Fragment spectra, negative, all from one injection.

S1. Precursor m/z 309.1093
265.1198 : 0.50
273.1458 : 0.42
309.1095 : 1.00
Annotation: Ion formula probably C14H17N2O6-. Another ion of the same compound would help confirm this.
Annotated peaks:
m/z 265.1198 C13H17N2O4-
m/z 309.1095 precursor

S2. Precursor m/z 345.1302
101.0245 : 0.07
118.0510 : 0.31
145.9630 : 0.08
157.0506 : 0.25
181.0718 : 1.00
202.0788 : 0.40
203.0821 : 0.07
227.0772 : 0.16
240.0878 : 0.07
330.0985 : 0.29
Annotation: Ion formula probably C14H21N2O8-. Another ion of the same compound would help confirm this.
Annotated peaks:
m/z 101.0245 C4H5O3-
m/z 118.0510 C4H8NO3-
m/z 157.0506 C7H9O4-
m/z 181.0718 C6H13O6-
m/z 227.0772 C7H15O8-
m/z 240.0878 C11H14NO5-

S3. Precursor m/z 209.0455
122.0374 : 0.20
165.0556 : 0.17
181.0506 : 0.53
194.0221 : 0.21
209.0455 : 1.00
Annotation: Likely formula C10H10O5 ([M-H]-, ion C10H9O5-).
Annotated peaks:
m/z 122.0374 C7H6O2-•
m/z 165.0556 C9H9O3-
m/z 181.0506 C9H9O4-
m/z 194.0221 C9H6O5-•
m/z 209.0455 precursor
Candidates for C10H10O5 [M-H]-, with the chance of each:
Longissiminone A, COc1c(C(C)=O)cc(O)c(C=O)c1O 0.24
3-Acetyl-2,6-dihydroxy-4-methoxybenzaldehyde, COc1cc(O)c(C=O)c(O)c1C(C)=O 0.11
2-hydroxy-4,6-dimethoxybenzene-1,3-dicarbaldehyde, COc1cc(OC)c(C=O)c(O)c1C=O 0.03
other 0.62

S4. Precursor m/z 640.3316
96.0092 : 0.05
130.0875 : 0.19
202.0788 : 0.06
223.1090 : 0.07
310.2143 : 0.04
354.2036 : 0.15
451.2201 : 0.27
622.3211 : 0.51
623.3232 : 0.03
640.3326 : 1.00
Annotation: Neutral losses: H2O to 622.3211. Small ions: 130.0875 C6H12NO2-, 96.0092 C4H2NO2-. Formula: undetermined. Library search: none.

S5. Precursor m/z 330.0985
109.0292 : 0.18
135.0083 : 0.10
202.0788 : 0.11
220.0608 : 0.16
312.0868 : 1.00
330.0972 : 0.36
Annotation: Likely formula C17H17NO6 ([M-H]-, ion C17H16NO6-).

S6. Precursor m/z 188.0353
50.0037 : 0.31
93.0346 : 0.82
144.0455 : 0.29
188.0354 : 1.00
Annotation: Likely formula C10H7NO3 ([M-H]-, ion C10H6NO3-).

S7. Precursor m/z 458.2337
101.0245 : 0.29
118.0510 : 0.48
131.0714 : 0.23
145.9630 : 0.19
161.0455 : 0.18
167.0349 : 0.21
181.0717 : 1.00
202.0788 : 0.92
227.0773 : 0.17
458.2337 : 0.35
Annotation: Ion formula probably C29H32NO4-. This scan alone may not settle the call.
Annotated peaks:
m/z 101.0245 C4H5O3-
m/z 118.0510 C4H8NO3-
m/z 131.0714 C6H11O3-
m/z 167.0349 C8H7O4-
m/z 458.2337 precursor

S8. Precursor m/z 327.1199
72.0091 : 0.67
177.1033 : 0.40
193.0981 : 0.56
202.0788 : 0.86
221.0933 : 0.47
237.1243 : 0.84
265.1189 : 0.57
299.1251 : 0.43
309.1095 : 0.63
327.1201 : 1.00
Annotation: Ion formula probably C14H19N2O7-.
Annotated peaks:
m/z 72.0091 C2H2NO2-
m/z 177.1033 C10H13N2O-
m/z 193.0981 C10H13N2O2-
m/z 221.0933 C11H13N2O3-
m/z 237.1243 C12H17N2O3-
m/z 265.1189 C13H17N2O4-
m/z 299.1251 C13H19N2O6-
m/z 309.1095 C14H17N2O6-
m/z 327.1201 precursor

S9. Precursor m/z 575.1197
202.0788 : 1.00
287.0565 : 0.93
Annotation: The ion is C30H23O12-. This scan alone may not settle the call.
Annotated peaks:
m/z 287.0565 C15H11O6-

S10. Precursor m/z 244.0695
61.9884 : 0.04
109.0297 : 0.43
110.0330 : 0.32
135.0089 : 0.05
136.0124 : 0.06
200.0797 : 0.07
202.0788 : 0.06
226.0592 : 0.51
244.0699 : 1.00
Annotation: The ion is C14H11O4-. The selected precursor is its M+1 isotope peak.

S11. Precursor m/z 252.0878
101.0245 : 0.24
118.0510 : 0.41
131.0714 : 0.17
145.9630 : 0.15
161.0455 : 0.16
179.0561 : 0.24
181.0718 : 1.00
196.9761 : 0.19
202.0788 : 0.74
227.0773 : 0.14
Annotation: Ion formula probably C12H14NO5-. Much of the strong signal is not assigned to this ion.

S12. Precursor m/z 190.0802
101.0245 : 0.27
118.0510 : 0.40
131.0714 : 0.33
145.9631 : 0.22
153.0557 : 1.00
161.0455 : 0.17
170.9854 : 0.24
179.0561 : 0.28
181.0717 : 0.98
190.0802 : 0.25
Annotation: The ion is C8H13O5-. The selected precursor is its M+1 isotope peak.

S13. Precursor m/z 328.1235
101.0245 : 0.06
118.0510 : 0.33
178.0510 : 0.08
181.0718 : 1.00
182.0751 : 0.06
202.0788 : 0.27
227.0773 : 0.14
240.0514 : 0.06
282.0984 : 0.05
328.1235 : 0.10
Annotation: Ion formula probably C14H19N2O7-. The selected precursor is its M+1 isotope peak.

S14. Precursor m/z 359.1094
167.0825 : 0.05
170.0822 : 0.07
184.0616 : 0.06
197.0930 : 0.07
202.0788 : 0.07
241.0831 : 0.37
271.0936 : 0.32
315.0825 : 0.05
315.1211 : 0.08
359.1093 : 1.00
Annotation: Candidate ion formulas, none certain: C14H19N2O9- (81% of fragment height). If C14H19N2O9-: main product ions: 315.0825 C12H15N2O8-, 271.0936 C11H15N2O6-, 241.0831 C10H13N2O5-, 197.0930 C9H13N2O3-, 184.0616 C8H10NO4-, 170.0822 C8H12NO3-, 167.0825 C8H11N2O2-. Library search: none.

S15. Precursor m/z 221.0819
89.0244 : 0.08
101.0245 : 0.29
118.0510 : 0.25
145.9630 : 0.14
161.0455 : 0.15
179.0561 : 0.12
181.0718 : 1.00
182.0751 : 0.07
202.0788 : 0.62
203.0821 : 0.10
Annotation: Ion formula probably C12H13O4-. Much of the strong signal is not assigned to this ion.

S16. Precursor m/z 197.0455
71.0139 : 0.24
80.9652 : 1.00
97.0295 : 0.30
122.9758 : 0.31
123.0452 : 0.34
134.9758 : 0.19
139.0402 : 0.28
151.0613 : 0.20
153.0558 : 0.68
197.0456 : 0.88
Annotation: Likely formula C9H10O5 ([M-H]-, ion C9H9O5-).
Annotated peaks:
m/z 71.0139 C3H3O2-
m/z 97.0295 C5H5O2-
m/z 123.0452 C7H7O2-
m/z 139.0402 C7H7O3-
m/z 153.0558 C8H9O3-
m/z 197.0456 precursor

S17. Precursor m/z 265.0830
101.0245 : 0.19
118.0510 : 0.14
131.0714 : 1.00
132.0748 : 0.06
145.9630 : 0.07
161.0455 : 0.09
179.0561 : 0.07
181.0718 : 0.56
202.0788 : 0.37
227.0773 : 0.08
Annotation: Ion formula probably C12H13N2O5-.

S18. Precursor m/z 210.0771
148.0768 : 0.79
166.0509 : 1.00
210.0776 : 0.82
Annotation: Likely formula C10H13NO4 ([M-H]-, ion C10H12NO4-).
Annotated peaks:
m/z 148.0768 C9H10NO-
m/z 166.0509 C8H8NO3-
m/z 210.0776 precursor

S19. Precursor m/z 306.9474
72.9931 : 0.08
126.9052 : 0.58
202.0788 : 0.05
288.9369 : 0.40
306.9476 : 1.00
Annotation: Reads as inorganic or metal-containing ion.

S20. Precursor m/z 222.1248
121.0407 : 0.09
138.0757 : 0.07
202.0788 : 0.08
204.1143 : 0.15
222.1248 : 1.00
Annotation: Likely formula C11H17N3O2 ([M-H]-, ion C11H16N3O2-).
Annotated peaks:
m/z 121.0407 C6H5N2O-
m/z 204.1143 C11H14N3O-
m/z 222.1248 precursor

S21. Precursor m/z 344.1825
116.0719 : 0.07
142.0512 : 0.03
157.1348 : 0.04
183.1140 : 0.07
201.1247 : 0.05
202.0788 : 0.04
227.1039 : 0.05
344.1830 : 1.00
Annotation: Likely formula C15H27N3O6 ([M-H]-, ion C15H26N3O6-).
Annotated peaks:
m/z 116.0719 C5H10NO2-
m/z 142.0512 C6H8NO3-
m/z 157.1348 C8H17N2O-
m/z 183.1140 C9H15N2O2-
m/z 201.1247 C9H17N2O3-
m/z 227.1039 C10H15N2O4-
m/z 344.1830 precursor

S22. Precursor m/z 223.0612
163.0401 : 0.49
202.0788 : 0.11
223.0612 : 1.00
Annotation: The ion is C11H11O5-.
Annotated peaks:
m/z 163.0401 C9H7O3-
m/z 223.0612 precursor

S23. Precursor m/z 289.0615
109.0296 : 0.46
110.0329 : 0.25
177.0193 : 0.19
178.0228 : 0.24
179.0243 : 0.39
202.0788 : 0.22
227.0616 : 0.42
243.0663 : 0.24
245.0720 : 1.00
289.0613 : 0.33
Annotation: Neutral losses: CO2 to 245.0720. Small ions: 109.0296 C6H5O2-. Formula: undetermined. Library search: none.

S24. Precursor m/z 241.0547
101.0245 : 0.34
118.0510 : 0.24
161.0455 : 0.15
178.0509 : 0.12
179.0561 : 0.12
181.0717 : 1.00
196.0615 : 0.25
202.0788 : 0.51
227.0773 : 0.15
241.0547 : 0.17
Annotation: Ion formula probably C10H10NO6-. The selected precursor is its M+1 isotope peak.

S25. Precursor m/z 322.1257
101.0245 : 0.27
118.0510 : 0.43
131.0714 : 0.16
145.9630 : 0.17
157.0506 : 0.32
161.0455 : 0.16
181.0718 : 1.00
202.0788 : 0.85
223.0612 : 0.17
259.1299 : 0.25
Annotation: Small ions: 161.0455 C6H9O5-, 157.0506 C7H9O4-, 131.0714 C6H11O3-, 118.0510 C4H8NO3-, 101.0245 C4H5O3-. Often a marker: 161.0455 (hexose fragment); isomers are possible. Formula: undetermined. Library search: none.

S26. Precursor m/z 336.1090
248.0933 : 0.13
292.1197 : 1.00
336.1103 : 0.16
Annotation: Likely formula C16H19NO7 ([M-H]-, ion C16H18NO7-).
Annotated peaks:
m/z 248.0933 C13H14NO4-
m/z 292.1197 C15H18NO5-
m/z 336.1103 precursor

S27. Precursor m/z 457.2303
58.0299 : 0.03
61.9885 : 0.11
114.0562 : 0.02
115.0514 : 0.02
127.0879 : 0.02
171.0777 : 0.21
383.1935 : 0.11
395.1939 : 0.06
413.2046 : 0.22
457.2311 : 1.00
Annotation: Ion formula probably C20H33N4O8-.
Annotated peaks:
m/z 58.0299 C2H4NO-
m/z 114.0562 C5H8NO2-
m/z 115.0514 C4H7N2O2-
m/z 127.0879 C6H11N2O-
m/z 171.0777 C7H11N2O3-
m/z 383.1935 C17H27N4O6-
m/z 395.1939 C18H27N4O6-
m/z 413.2046 C18H29N4O7-
m/z 457.2311 precursor

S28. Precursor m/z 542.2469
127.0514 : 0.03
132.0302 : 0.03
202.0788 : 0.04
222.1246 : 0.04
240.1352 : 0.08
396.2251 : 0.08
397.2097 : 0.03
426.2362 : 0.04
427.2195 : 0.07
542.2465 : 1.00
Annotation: Ion formula probably C23H36N5O10-.
Annotated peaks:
m/z 127.0514 C5H7N2O2-
m/z 132.0302 C4H6NO4-
m/z 222.1246 C11H16N3O2-
m/z 240.1352 C11H18N3O3-
m/z 397.2097 C18H29N4O6-
m/z 426.2362 C19H32N5O6-
m/z 427.2195 C19H31N4O7-
m/z 542.2465 precursor

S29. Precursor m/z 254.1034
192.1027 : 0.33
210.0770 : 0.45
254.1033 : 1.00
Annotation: Likely formula C12H17NO5 ([M-H]-, ion C12H16NO5-).
Annotated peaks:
m/z 192.1027 C11H14NO2-
m/z 210.0770 C10H12NO4-
m/z 254.1033 precursor

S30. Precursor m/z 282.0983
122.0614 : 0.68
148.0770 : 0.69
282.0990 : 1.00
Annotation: Likely formula C13H17NO6 ([M-H]-, ion C13H16NO6-).
Annotated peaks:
m/z 122.0614 C7H8NO-
m/z 148.0770 C9H10NO-
m/z 282.0990 precursor
